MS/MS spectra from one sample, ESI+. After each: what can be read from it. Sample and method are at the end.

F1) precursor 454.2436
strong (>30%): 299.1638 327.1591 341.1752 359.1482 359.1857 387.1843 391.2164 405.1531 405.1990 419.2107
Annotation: Likely formula C23H32O8 ([M+NH4]+, ion C23H36NO8+). Elutes at 8.2 min.

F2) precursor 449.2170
strong (>30%): 119.0860 [C9H11+] 237.1276 [C17H17O+] 255.1374 [C17H19O2+] 297.1482 [C19H21O3+] 311.1634 [C20H23O3+] 325.1786 [C21H25O3+] 353.1750 [C22H25O4+ loss of C2H8O4] 371.1876 417.1927 [C23H29O7+ loss of CH4O] 431.2053 [C24H31O7+ loss of H2O]
Annotation: Likely formula C24H32O8 ([M+H]+, ion C24H33O8+). Elutes at 8.2 min.

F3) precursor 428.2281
strong (>30%): 255.1382 273.1485 283.1331 [C18H19O3+] 301.1434 [C18H21O4+] 315.1587 [C19H23O4+] 319.1542 [C18H23O5+] 333.1698 [C19H25O5+ loss of C2H9NO3] 361.1652 [C20H25O6+ loss of CH9NO2] 379.1759 [C20H27O7+ loss of CH7NO] 393.1939
Annotation: Likely formula C21H30O8 ([M+NH4]+, ion C21H34NO8+). Elutes at 8.4 min.

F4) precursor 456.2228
strong (>30%): 241.1227 [C16H17O2+] 269.1170 301.1430 329.1373 [C19H21O5+] 347.1488 [C19H23O6+] 361.1648 [C20H25O6+ loss of C2H9NO3] 379.1747 [C20H27O7+ loss of C2H7NO2] 389.1557 407.1681 421.1777
Annotation: Ion formula C22H34NO9+; adduct and structure open. A better scan would help confirm this. Elutes at 8.4 min.

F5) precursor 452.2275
strong (>30%): 297.1484 325.1428 [C20H21O4+] 357.1694 [C21H25O5+ loss of C2H9NO3] 371.1857 [C22H27O5+ loss of CH7NO3] 375.1825 385.1647 [C22H25O6+ loss of CH9NO2] 389.1980 403.1738 [C22H27O7+ loss of CH7NO] 417.1869 435.2019 [C23H31O8+ loss of NH3]
Annotation: Ion formula C23H34NO8+; adduct and structure open. Elutes at 8.4 min.

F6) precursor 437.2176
strong (>30%): 119.0855 [C9H11+] 173.0962 [C12H13O+] 285.1483 [C18H21O3+] 299.1643 [C19H23O3+] 327.1591 [C20H23O4+] 331.1545 [C19H23O5+] 341.1754 [C21H25O4+ loss of C2H8O4] 359.1848 [C21H27O5+ loss of C2H6O3] 387.1791 [C22H27O6+ loss of CH6O2] 419.2101
Annotation: Best ion formula, uncertain: C23H33O8+. Elutes at 8.4 min.

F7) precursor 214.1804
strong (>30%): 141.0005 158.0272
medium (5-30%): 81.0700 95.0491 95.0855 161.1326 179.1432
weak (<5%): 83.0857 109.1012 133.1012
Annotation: Ion formula C12H24NO2+; adduct and structure open. Some main peaks are unassigned, so the spectrum may be mixed. Elutes at 8.6 min.

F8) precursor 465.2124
strong (>30%): 465.2140 [C24H33O9+ precursor]
medium (5-30%): 157.1011 [C12H13+] 163.0751 [C10H11O2+] 183.1174 [C14H15+] 215.1062 [C14H15O2+] 253.1227 [C17H17O2+] 267.1379 [C18H19O2+] 327.1587 [C20H23O4+] 383.1490 [C22H23O6+ loss of C2H10O3] 447.1978
Annotation: Best ion formula, uncertain: C24H33O9+. Elutes at 8.7 min.
Possible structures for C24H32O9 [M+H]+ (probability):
CC(=O)OCC1=CC2OC(=O)C(C)C2(O)C(O)C2C(C)C(=O)C=CC2(C)C(OC(C)=O)CC1: 13%
Renillafoulin A, CC(=O)OC1CCC(C)=CC2OC(=O)C(C)C2(O)C(OC(C)=O)C2C(C)(O)C(=O)C=CC12C: 8%
CC(=O)OC1OCC2(C)C(OC(C)=O)CCC3(COC(=O)C45CC(CC(O)C43)C(C)C5=O)C12: 3%
none of these: 76%

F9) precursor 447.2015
strong (>30%): 447.2002 [C24H31O8+ precursor]
medium (5-30%): 119.0857 [C9H11+] 171.1171 [C13H15+] 197.1322 [C15H17+] 309.1465 327.1588 [C20H23O4+] 369.1682 [C22H25O5+ loss of C2H6O3] 369.2094 415.1738 [C23H27O7+ loss of CH4O] 429.1854
Annotation: Likely formula C24H30O8 ([M+H]+, ion C24H31O8+). Elutes at 8.8 min.
Possible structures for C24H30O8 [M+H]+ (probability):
COC1=CC(C)C2CC3OC(=O)C(OC(C)=O)C4C(C)=C(OC)C(=O)C(C2(C)C1=O)C34C: 19%
none of these: 81%

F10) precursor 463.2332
strong (>30%): 119.0854 [C9H11+] 135.0803 [C9H11O+] 161.0965 [C11H13O+] 229.1226 [C15H17O2+] 251.1436 [C18H19O+] 269.1521 311.1640 [C20H23O3+] 325.1804 [C21H25O3+] 353.1765 [C22H25O4+] 445.2260
Annotation: Best ion formula, uncertain: C25H35O8+. Elutes at 8.9 min.

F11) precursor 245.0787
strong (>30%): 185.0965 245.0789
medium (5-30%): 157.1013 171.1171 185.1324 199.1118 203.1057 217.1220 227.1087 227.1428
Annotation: Best ion formula, uncertain: C12H14NaO4+. Elutes at 9.0 min.

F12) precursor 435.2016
strong (>30%): 357.1682 [C21H25O5+ loss of C2H6O3] 435.2011 [C23H31O8+ precursor]
medium (5-30%): 95.0857 [C7H11+] 119.0855 [C9H11+] 145.1013 [C11H13+] 227.1069 [C15H15O2+] 255.1379 [C17H19O2+] 311.1648 [C20H23O3+] 339.1977 417.2264
Annotation: Best ion formula, uncertain: C23H31O8+. Elutes at 9.0 min.

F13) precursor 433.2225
strong (>30%): 119.0856 [C9H11+] 121.1011 [C9H13+] 187.1130 229.1229 [C15H17O2+] 267.1379 [C18H19O2+] 295.1696 [C20H23O2+] 327.1560 337.1802 [C22H25O3+ loss of C2H8O4] 355.1896 [C22H27O4+ loss of C2H6O3] 401.1537
Annotation: Likely formula C24H32O7 ([M+H]+, ion C24H33O7+). Elutes at 9.1 min.

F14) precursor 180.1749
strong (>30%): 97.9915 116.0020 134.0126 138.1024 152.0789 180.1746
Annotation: Best ion formula, uncertain: C12H22N+. A better scan would help confirm this. Elutes at 9.1 min.

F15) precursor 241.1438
strong (>30%): 111.0442 [C6H7O2+] 135.1169 [C10H15+] 153.1275 [C10H17O+ loss of C3H4O3] 163.1119 [C11H15O+ loss of C2H6O3] 181.1224 [C11H17O2+ loss of C2H4O2] 191.1068 [C12H15O2+ loss of CH6O2] 227.1281 [C12H19O4+ loss of CH2]
medium (5-30%): 83.0493 [C5H7O+] 111.0805 [C7H11O+] 209.1174 [C12H17O3+ loss of CH4O]
Annotation: Likely formula C13H20O4 ([M+H]+, ion C13H21O4+). Elutes at 9.1 min.
Possible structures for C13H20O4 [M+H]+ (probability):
methyl 7-(3-hydroxy-5-oxocyclopenten-1-yl)heptanoate, COC(=O)CCCCCCC1=CC(O)CC1=O: 9%
methyl 7-(2,5-dioxocyclopentyl)heptanoate, COC(=O)CCCCCCC1C(=O)CCC1=O: 9%
methyl 7-(2-methyl-5-oxo-2H-furan-4-yl)heptanoate, COC(=O)CCCCCCC1=CC(C)OC1=O: 4%
methyl 7-(4-hydroxy-5-oxocyclopenten-1-yl)heptanoate, COC(=O)CCCCCCC1=CCC(O)C1=O: 4%
none of these: 74%

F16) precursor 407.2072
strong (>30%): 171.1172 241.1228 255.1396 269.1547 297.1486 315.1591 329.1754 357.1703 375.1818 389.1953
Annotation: Precursor loses H2O to 389.1953, CH4O to 375.1818. Fragments with one fitting formula: 171.1172 C13H15+. No formula scored well. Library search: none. Elutes at 9.2 min.

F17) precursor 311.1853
strong (>30%): 209.1174 [C12H17O3+] 237.1123 [C13H17O4+ loss of C4H10O]
medium (5-30%): 153.0547 [C8H9O3+] 191.1071 [C12H15O2+] 255.1225 [C13H19O5+ loss of C4H8] 293.1764 311.1854 [C17H27O5+ precursor]
weak (<5%): 111.0444 [C6H7O2+] 181.0493 [C9H9O4+] 227.1069
Annotation: Likely formula C17H26O5 ([M+H]+, ion C17H27O5+). Elutes at 9.3 min.

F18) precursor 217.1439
strong (>30%): 97.1013 [C7H13+] 125.0962 [C8H13O+ loss of C3H8O3] 203.1279 [C10H19O4+ loss of CH2]
medium (5-30%): 79.0545 [C6H7+] 83.0857 [C6H11+] 93.0700 [C7H9+] 107.0856 [C8H11+] 135.0805 [C9H11O+ loss of C2H10O3] 153.0911 [C9H13O2+ loss of C2H8O2] 157.1225 [C9H17O2+ from *CCCCCCCC(=O)OC]
Annotation: Likely Dimethyl azelate, COC(=O)CCCCCCCC(=O)OC (C11H20O4, [M+H]+). Class: Fatty Acyls. Elutes at 9.3 min.
Possible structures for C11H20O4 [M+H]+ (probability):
Dimethyl azelate, COC(=O)CCCCCCCC(=O)OC: 71%
10-Methoxy-10-oxodecanoic acid, COC(=O)CCCCCCCCC(=O)O: 4%
none of these: 25%

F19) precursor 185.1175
strong (>30%): 79.0545 [C6H7+] 83.0857 [C6H11+] 84.9599 97.1013 [C7H13+ loss of C3H4O3] 107.0856 [C8H11+ loss of C2H6O3] 125.0962 [C8H13O+ loss of C2H4O2]
medium (5-30%): 114.9563 116.9720 132.9669 162.0075
Annotation: Ion formula C10H17O3+; adduct and structure open. A better scan would help confirm this. Elutes at 9.3 min.

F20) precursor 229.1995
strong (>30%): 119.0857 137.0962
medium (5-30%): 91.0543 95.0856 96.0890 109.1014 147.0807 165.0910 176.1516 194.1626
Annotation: Ion formula C13H26NO2+; adduct and structure open. What was isolated is the M+1 isotope of that ion. Elutes at 9.4 min.

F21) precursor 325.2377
strong (>30%): 145.1013 [C11H13+] 229.1953 [C17H25+ loss of C2H8O4] 275.2004 [C18H27O2+ loss of CH6O2]
medium (5-30%): 131.0856 [C10H11+] 133.1013 [C10H13+] 147.1171 [C11H15+] 159.1169 [C12H15+] 173.1325 [C13H17+] 205.1225 257.1907 [C18H25O+ loss of CH8O3]
Annotation: Likely formula C19H32O4 ([M+H]+, ion C19H33O4+). Elutes at 9.4 min.

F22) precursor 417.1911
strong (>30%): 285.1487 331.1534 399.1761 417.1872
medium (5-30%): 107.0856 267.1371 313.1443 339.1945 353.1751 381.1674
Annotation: Precursor loses CH2O2 + H2O to 353.1751, C5H8O4 to 285.1487. Fragments with one fitting formula: 107.0856 C8H11+. No formula scored well. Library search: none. Elutes at 9.4 min.

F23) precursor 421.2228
strong (>30%): 157.1012 [C12H13+] 255.1381 [C17H19O2+] 269.1180 283.1683 [C19H23O2+] 311.1632 [C20H23O3+] 343.1910 [C21H27O4+ loss of C2H6O3] 371.1851 [C22H27O5+ loss of CH6O2] 389.1982 403.2119 [C23H31O6+ loss of H2O] 421.2209 [C23H33O7+ precursor]
Annotation: Likely formula C23H32O7 ([M+H]+, ion C23H33O7+). Elutes at 9.5 min.

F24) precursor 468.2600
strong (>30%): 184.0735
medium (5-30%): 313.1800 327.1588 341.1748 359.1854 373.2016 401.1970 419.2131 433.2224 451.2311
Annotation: Precursor loses H2O + NH3 to 433.2224. No formula scored well. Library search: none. Elutes at 9.6 min.

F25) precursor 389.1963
strong (>30%): 269.1540 [C18H21O2+] 311.1639 [C20H23O3+ loss of C2H6O3] 389.1947 [C22H29O6+ precursor]
medium (5-30%): 209.1328 [C16H17+] 237.1284 [C17H17O+] 279.1382 [C19H19O2+] 297.1486 [C19H21O3+ loss of C3H8O3] 329.1750 [C20H25O4+ loss of C2H4O2] 333.1360 357.1697 [C21H25O5+ loss of CH4O]
Annotation: Likely formula C22H28O6 ([M+H]+, ion C22H29O6+). Elutes at 9.6 min.
Possible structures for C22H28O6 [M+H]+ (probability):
Quassin, COC1=CC(C)C2CC3OC(=O)CC4C(C)=C(OC)C(=O)C(C2(C)C1=O)C34C: 39%
COC(=O)C1=CCCC2=CC(CC(C(=O)OC)=CC=C(C(C)C)CC1)OC2=O: 3%
none of these: 58%

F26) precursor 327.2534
strong (>30%): 81.0699 [C6H9+] 85.1015 [C6H13+] 95.0856 [C7H11+] 98.9842 113.0959 [C7H13O+] 121.1015 [C9H13+] 267.1383 277.2154 [C18H29O2+ loss of CH6O2] 295.1321 295.2267 [C18H31O3+ loss of CH4O]
Annotation: Likely formula C19H34O4 ([M+H]+, ion C19H35O4+). Elutes at 9.6 min.

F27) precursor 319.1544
strong (>30%): 171.1175 [C13H15+] 213.1278 [C15H17O+] 217.1228 [C14H17O2+] 259.1333 [C16H19O3+ loss of C2H4O2] 259.1690 273.1848 287.1279 [C17H19O4+ loss of CH4O] 287.1604 301.1797 319.1540 [C18H23O5+ precursor]
Annotation: Ion formula C18H23O5+; adduct and structure open. Elutes at 9.7 min.

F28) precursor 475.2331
strong (>30%): 475.2334 [C26H35O8+ precursor]
medium (5-30%): 95.0857 [C7H11+] 105.0696 [C8H9+] 121.1012 [C9H13+] 133.1013 [C10H13+] 147.1169 [C11H15+] 157.1010 [C12H13+] 163.0752 [C10H11O2+] 199.1111 [C14H15O+] 443.2026
Annotation: Best ion formula, uncertain: C26H35O8+. Elutes at 9.7 min.

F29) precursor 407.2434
strong (>30%): 287.1282 301.1795 [C19H25O3+] 329.2114 [C21H29O3+ loss of C2H6O3] 357.2066 [C22H29O4+ loss of CH6O2]
medium (5-30%): 231.1017 [C14H15O3+] 259.1318 [C16H19O3+] 269.1537 297.1487 311.1995 [C21H27O2+ loss of C2H8O4] 329.1741 [C20H25O4+ loss of C3H10O2]
Annotation: Likely formula C23H34O6 ([M+H]+, ion C23H35O6+). Elutes at 9.8 min.

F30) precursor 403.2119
strong (>30%): 367.2448 403.2135 [C23H31O6+ precursor]
medium (5-30%): 95.0856 [C7H11+] 119.0860 [C9H11+] 223.1491 [C17H19+] 311.1635 [C20H23O3+ loss of C3H8O3] 325.1799 [C21H25O3+ loss of C2H6O3] 343.1872 353.1760 [C22H25O4+ loss of CH6O2] 371.1848 [C22H27O5+ loss of CH4O]
Annotation: Best ion formula, uncertain: C23H31O6+. Elutes at 9.8 min.

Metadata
Source given for the study: environmental samples
Instrument: Q Exactive
Method: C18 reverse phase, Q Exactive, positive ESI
Extract: solid phase extraction (PPL), methanol
Material: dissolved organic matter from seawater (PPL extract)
Study: Lab ETNP 2017 and 2018
Repository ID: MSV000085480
